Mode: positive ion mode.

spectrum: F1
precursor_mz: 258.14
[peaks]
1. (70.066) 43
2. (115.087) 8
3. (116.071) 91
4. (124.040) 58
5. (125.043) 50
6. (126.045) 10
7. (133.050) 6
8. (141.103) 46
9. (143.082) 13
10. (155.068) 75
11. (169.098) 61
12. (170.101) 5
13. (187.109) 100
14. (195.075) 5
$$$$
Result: Small ions: 115.087 C5H11N2O+. No confident formula. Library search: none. Elutes at 615 s.

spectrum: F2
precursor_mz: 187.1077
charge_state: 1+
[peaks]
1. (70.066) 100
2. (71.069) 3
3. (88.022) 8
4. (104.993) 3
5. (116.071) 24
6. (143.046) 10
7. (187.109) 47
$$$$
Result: Small ions: 143.046 C5H7N2O3+, 116.071 C5H10NO2+, 70.066 C4H8N+. Commonly read as 70.066 (proline immonium), though other structures fit. No confident formula. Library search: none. Elutes at 616 s.

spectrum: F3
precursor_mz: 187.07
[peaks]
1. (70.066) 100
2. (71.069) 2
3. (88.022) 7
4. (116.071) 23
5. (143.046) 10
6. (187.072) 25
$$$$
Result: Small ions: 143.046 C5H7N2O3+, 116.071 C5H10NO2+. No confident formula. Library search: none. Elutes at 617 s.

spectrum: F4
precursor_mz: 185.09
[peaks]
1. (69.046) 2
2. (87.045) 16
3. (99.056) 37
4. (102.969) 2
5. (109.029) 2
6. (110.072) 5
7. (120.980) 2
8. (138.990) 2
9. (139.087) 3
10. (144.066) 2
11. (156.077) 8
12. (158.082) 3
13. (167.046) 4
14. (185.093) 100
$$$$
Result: Small ions: 156.077 C6H10N3O2+, 87.045 C4H7O2+. No confident formula. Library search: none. Elutes at 618 s.

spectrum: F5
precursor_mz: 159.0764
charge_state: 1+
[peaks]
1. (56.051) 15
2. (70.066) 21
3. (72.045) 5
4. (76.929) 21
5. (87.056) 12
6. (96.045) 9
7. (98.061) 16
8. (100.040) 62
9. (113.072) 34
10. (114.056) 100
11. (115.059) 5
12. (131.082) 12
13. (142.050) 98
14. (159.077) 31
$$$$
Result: Small ions: 142.050 C6H8NO3+, 131.082 C5H11N2O2+, 114.056 C5H8NO2+, 113.072 C5H9N2O+, 100.040 C4H6NO2+, 98.061 C5H8NO+, 96.045 C5H6NO+, 87.056 C3H7N2O+, 72.045 C3H6NO+, 70.066 C4H8N+. Commonly read as 70.066 (proline immonium), though other structures fit. No confident formula. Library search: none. Elutes at 619 s.

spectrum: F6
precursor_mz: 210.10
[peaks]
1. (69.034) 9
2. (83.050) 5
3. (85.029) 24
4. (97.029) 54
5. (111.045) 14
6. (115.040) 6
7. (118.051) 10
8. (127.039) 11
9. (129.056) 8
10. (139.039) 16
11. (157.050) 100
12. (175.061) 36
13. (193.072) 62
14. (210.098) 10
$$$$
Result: No confident formula. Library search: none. Elutes at 620 s.

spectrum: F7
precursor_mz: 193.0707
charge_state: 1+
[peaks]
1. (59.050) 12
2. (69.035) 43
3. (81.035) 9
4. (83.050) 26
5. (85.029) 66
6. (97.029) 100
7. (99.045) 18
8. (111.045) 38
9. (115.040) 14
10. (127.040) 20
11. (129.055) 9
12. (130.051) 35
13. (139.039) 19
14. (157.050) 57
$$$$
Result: Small ions: 130.051 C5H8NO3+, 129.055 C6H9O3+, 127.040 C6H7O3+, 115.040 C5H7O3+, 99.045 C5H7O2+, 85.029 C4H5O2+, 83.050 C5H7O+, 81.035 C5H5O+, 69.035 C4H5O+. No confident formula. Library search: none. Elutes at 620 s.

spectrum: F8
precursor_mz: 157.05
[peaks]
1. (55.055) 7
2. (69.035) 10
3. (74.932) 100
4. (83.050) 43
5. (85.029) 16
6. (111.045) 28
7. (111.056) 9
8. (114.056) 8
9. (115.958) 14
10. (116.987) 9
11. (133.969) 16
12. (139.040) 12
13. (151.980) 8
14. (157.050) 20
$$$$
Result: Small ions: 139.040 C7H7O3+, 111.056 C5H7N2O+, 111.045 C6H7O2+, 85.029 C4H5O2+, 83.050 C5H7O+, 69.035 C4H5O+. No confident formula. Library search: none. Elutes at 621 s.

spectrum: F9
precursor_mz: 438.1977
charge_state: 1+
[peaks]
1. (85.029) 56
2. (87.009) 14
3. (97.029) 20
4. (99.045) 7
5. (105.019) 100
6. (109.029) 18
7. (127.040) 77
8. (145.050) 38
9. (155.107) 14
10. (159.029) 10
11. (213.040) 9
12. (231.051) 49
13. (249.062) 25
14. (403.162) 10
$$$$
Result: Small ions: 155.107 C9H15O2+, 127.040 C6H7O3+, 109.029 C6H5O2+, 105.019 C3H5O4+, 99.045 C5H7O2+, 97.029 C5H5O2+, 87.009 C3H3O3+, 85.029 C4H5O2+. No confident formula. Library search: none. Elutes at 621 s.

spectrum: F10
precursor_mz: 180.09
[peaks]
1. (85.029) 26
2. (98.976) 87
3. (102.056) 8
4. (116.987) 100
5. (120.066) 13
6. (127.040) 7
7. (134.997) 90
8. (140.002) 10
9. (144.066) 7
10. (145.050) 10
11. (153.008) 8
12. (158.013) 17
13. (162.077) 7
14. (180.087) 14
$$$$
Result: No confident formula. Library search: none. Elutes at 625 s.

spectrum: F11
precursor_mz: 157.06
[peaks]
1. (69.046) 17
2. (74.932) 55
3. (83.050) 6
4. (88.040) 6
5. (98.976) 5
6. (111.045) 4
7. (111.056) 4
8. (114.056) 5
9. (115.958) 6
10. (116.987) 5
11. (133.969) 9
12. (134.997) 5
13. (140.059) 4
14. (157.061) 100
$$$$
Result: Small ions: 114.056 C5H8NO2+, 111.056 C5H7N2O+, 111.045 C6H7O2+, 88.040 C3H6NO2+, 83.050 C5H7O+, 69.046 C3H5N2+. No confident formula. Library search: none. Elutes at 627 s.

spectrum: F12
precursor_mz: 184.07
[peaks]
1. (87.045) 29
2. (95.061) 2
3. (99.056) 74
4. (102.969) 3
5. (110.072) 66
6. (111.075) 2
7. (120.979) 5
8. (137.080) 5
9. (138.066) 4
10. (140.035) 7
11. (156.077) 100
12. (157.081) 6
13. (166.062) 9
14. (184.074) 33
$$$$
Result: Small ions: 99.056 C4H7N2O+, 87.045 C4H7O2+. No confident formula. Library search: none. Elutes at 628 s.

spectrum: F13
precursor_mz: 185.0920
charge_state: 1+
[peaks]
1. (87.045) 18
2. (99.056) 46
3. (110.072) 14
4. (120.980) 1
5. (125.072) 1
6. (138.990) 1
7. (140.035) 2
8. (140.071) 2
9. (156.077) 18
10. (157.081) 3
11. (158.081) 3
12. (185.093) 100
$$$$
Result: Small ions: 156.077 C6H10N3O2+, 140.071 C7H10NO2+, 99.056 C4H7N2O+, 87.045 C4H7O2+. No confident formula. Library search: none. Elutes at 628 s.

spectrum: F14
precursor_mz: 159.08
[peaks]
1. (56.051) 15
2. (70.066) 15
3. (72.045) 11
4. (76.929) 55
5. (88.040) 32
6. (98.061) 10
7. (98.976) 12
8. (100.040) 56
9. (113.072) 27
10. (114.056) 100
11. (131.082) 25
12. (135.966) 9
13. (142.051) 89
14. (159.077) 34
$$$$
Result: No confident formula. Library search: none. Elutes at 630 s.

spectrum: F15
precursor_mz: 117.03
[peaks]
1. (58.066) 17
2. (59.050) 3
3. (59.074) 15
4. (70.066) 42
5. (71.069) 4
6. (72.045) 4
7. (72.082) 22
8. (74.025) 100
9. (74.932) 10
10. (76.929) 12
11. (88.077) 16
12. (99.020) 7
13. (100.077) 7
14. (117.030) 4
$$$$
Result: Small ions: 74.025 C2H4NO2+. No confident formula. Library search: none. Elutes at 632 s.

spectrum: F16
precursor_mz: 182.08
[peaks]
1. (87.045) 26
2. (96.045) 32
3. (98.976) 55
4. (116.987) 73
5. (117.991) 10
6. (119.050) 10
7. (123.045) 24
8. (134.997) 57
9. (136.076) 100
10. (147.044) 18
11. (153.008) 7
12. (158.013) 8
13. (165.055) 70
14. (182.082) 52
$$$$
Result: Small ions: 123.045 C7H7O2+, 87.045 C4H7O2+. No confident formula. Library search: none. Elutes at 633 s.

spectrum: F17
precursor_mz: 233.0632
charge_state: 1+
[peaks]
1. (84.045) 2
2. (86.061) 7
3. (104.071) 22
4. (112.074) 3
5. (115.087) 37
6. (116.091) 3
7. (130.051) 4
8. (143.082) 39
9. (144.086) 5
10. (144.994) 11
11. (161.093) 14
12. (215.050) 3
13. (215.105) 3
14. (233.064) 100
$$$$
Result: No confident formula. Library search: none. Elutes at 633 s.

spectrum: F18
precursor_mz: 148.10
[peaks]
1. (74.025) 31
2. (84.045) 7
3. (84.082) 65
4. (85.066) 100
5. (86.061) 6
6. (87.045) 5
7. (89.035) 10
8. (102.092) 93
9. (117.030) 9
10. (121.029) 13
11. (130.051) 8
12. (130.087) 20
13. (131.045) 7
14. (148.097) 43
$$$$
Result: Small ions: 84.082 C5H10N+. Commonly read as 84.082 (lysine or pipecolate immonium), though other structures fit. No confident formula. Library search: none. Elutes at 634 s.

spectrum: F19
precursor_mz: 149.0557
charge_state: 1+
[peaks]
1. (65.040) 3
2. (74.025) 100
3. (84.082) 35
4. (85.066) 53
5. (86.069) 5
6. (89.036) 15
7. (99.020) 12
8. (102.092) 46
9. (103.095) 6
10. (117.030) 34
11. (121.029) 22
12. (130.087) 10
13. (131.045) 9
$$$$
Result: Small ions: 74.025 C2H4NO2+. No confident formula. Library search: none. Elutes at 635 s.

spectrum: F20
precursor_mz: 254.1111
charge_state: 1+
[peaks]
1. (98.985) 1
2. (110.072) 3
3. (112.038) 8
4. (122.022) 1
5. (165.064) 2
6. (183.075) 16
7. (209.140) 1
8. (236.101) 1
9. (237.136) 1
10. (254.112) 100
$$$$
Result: No confident formula. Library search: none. Elutes at 636 s.

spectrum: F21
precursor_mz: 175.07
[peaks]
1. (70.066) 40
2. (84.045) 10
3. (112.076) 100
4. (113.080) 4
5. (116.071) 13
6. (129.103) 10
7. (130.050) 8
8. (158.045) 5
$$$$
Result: Small ions: 130.050 C5H8NO3+. No confident formula. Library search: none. Elutes at 636 s.

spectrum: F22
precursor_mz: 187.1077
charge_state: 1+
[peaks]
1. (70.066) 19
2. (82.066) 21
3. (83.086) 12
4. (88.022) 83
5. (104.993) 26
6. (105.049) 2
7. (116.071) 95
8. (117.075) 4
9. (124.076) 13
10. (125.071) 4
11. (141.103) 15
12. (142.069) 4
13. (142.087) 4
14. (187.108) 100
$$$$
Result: Small ions: 124.076 C7H10NO+, 116.071 C5H10NO2+, 83.086 C6H11+, 82.066 C5H8N+, 70.066 C4H8N+. Commonly read as 70.066 (proline immonium), though other structures fit. No confident formula. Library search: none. Elutes at 639 s.

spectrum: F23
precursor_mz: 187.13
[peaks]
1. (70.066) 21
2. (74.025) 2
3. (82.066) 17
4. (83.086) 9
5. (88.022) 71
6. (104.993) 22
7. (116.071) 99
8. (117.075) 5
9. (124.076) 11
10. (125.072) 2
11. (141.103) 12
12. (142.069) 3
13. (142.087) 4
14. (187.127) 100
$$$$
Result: No confident formula. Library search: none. Elutes at 639 s.

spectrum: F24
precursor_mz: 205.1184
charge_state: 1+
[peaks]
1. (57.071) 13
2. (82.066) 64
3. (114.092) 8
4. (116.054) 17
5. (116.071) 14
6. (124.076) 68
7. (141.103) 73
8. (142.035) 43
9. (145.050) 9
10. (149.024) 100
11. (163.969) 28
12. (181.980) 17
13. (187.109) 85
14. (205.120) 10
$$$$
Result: Small ions: 116.071 C5H10NO2+, 114.092 C6H12NO+, 82.066 C5H8N+, 57.071 C4H9+. No confident formula. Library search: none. Elutes at 642 s.

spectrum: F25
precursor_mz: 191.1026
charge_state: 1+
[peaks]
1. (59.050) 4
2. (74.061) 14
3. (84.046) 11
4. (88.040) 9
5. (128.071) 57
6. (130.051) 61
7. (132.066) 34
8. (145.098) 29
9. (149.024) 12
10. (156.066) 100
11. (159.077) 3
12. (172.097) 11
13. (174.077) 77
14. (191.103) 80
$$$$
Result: Small ions: 145.098 C6H13N2O2+, 132.066 C5H10NO3+, 130.051 C5H8NO3+, 128.071 C6H10NO2+, 88.040 C3H6NO2+, 74.061 C3H8NO+. No confident formula. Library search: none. Elutes at 643 s.

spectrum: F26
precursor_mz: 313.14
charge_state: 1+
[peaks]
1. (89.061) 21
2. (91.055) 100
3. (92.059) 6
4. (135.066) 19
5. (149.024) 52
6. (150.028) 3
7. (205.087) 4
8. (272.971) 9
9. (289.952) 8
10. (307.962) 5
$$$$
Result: Small ions: 91.055 C7H7+, 89.061 C4H9O2+. Commonly read as 91.055 (benzyl or tropylium), 89.061 (polyethylene glycol unit), though other structures fit. No confident formula. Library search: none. Elutes at 646 s.

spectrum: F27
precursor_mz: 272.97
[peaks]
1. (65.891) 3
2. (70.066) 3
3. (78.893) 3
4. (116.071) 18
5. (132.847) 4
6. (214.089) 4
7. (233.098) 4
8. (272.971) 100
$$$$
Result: Small ions: 70.066 C4H8N+. Commonly read as 70.066 (proline immonium), though other structures fit. No confident formula. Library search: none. Elutes at 651 s.

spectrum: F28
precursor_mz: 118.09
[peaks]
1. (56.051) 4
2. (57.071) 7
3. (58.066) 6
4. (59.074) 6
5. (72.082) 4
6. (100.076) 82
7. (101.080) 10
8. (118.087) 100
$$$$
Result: No confident formula. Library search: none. Elutes at 654 s.

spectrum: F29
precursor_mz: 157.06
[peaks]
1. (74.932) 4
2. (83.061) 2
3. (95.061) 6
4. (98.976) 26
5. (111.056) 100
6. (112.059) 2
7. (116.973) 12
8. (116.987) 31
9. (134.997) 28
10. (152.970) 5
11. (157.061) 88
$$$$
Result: Small ions: 111.056 C5H7N2O+, 95.061 C5H7N2+. No confident formula. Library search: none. Elutes at 656 s.

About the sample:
Source: Avena barbata
Mass spectrometer: Q Exactive
Study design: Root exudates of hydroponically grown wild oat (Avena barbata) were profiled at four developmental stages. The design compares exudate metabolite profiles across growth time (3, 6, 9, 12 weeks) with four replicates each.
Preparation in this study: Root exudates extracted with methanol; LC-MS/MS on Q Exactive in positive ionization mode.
Extract: methanol
Material: root exudate
Time: 9 weeks
Method: positive mode, MS/MS, Q Exactive
Setting: hydroponic culture
Project: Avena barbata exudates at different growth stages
Tags: Plant exudates, LCMS, Avena
